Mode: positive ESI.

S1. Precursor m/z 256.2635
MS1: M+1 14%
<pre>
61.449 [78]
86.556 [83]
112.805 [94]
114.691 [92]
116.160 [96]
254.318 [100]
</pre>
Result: Best ion formula, uncertain: C16H34NO+. This scan alone may not settle the call. Much of the strong signal is not assigned to this ion. Elutes at 6 s.

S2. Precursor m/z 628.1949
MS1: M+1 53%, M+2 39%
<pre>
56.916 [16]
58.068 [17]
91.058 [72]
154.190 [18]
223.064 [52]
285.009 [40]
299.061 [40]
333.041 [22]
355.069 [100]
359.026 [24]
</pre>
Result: Reads as siloxane background ion. Elutes at 6 s.

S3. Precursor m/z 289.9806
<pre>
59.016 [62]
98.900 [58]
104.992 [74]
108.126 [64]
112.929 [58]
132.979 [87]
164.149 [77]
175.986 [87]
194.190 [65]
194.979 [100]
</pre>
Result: Reads as inorganic or metal-containing ion. This scan alone may not settle the call. Elutes at 9 s.

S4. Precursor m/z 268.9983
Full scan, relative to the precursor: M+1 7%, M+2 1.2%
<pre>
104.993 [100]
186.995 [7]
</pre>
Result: Reads as salt cluster ion (C6H9O6Na4+). Elutes at 10 s.

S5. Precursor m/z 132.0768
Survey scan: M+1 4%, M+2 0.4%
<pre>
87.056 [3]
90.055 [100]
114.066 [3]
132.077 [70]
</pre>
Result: Likely Creatine, CN(CC(=O)O)C(=N)N (C4H9N3O2, [M+H]+). Class: Carboxylic acids and derivatives. Elutes at 11 s.
Possible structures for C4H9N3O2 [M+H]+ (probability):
- Creatine, CN(CC(=O)O)C(=N)N: 0.86
- not listed: 0.14
Peak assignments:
- 132.077: C4H10N3O2+ precursor
- 90.055: C3H8NO2+ (CH2N2 lost)

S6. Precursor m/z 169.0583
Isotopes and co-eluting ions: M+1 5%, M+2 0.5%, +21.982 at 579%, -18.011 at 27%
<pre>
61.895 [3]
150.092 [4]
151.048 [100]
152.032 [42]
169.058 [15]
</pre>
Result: [M+Na]+ of C5H10N2O3; probably Glutamine, NC(=O)CCC(N)C(=O)O or a near isomer. Elutes at 11 s.
Possible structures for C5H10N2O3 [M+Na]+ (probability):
- Glutamine, NC(=O)CCC(N)C(=O)O: 0.41
- Isoglutamine, NC(=O)C(N)CCC(=O)O: 0.05
- not listed: 0.54
Peak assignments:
- 169.058: C5H10N2NaO3+ precursor
- 152.032: C5H7NNaO3+ (NH3 lost)
- 151.048: C5H8N2NaO2+ (H2O lost)

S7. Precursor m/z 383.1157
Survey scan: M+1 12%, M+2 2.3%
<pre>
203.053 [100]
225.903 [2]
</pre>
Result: Best ion formula, uncertain: C12H24NaO12+. Elutes at 11 s.
Peak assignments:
- 203.053: C6H12NaO6+

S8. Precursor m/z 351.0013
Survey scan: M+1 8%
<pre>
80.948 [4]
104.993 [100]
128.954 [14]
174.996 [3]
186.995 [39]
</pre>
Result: Reads as salt cluster ion (C8H12O8Na5+). Elutes at 12 s.

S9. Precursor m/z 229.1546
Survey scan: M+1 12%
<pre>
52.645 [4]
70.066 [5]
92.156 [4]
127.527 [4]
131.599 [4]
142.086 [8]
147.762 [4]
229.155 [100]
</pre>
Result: Best ion formula, uncertain: C11H21N2O3+. Elutes at 12 s.

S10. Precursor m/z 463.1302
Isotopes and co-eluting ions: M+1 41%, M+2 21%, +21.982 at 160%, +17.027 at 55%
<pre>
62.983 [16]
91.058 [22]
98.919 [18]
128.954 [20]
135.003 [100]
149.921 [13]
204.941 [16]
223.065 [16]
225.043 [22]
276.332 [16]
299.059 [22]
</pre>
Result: Best ion formula, uncertain: C23H22F3N2O3S+. This scan alone may not settle the call. Elutes at 12 s.
Peak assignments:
- 135.003: C3H4FN2OS+
- 91.058: C4H11S+

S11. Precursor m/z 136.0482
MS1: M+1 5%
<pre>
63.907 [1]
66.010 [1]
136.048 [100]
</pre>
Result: Best ion formula, uncertain: C4H7N3NaO+. This ion alone may not settle the call. Elutes at 13 s.

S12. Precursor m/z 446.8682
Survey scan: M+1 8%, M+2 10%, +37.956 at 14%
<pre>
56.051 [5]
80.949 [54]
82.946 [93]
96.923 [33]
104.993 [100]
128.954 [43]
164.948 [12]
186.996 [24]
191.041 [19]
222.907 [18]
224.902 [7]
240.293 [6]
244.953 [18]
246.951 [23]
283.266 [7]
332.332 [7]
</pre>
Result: Reads as inorganic or metal-containing ion. Elutes at 13 s.

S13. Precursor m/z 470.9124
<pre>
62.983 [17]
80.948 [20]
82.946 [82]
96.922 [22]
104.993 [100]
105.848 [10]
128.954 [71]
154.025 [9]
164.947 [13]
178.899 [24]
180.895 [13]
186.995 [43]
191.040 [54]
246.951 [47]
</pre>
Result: Reads as inorganic or metal-containing ion. The spectrum may be mixed. Elutes at 13 s.

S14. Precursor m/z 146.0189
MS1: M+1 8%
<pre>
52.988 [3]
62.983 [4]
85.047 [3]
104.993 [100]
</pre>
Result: Reads as salt cluster ion (C4H6NO2Na2+). This scan alone may not settle the call. Elutes at 13 s.

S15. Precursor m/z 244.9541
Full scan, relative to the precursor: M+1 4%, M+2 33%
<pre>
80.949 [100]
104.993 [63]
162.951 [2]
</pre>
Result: Reads as inorganic or metal-containing ion. Elutes at 14 s.

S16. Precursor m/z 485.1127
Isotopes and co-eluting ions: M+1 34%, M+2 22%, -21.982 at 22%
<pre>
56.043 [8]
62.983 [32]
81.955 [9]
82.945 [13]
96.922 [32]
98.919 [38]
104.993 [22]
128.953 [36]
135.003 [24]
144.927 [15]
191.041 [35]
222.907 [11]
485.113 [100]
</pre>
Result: Best ion formula, uncertain: C23H21F3N2NaO3S+. This ion alone may not settle the call. Elutes at 14 s.

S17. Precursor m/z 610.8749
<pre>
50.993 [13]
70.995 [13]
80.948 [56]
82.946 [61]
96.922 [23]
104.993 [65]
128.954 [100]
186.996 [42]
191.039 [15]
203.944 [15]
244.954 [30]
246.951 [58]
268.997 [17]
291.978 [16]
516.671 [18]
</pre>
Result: Reads as inorganic or metal-containing ion. The spectrum may be mixed. Elutes at 14 s.

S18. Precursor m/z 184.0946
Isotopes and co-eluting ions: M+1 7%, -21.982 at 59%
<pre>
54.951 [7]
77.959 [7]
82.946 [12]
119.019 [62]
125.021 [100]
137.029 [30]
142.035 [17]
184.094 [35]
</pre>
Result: Likely Carnitine, C[N+](C)(C)CC(O)CC(=O)O (C7H15NO3, [M+Na]+). Elutes at 14 s.

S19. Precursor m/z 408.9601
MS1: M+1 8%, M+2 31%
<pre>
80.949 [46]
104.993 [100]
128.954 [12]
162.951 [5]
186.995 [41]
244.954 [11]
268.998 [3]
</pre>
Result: Reads as salt cluster ion (C8H12O8ClNa6+). Elutes at 15 s.

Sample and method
Organism or sample type: Homo sapiens
Instrument: Thermo Scientific Q Exactive Orbitrap
Clinical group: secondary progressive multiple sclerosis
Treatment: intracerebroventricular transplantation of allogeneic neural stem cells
Material: cerebrospinal fluid
Method: lipidomics positive mode
Time: 1 month after transplantation
Run details: time group: FU1
Study: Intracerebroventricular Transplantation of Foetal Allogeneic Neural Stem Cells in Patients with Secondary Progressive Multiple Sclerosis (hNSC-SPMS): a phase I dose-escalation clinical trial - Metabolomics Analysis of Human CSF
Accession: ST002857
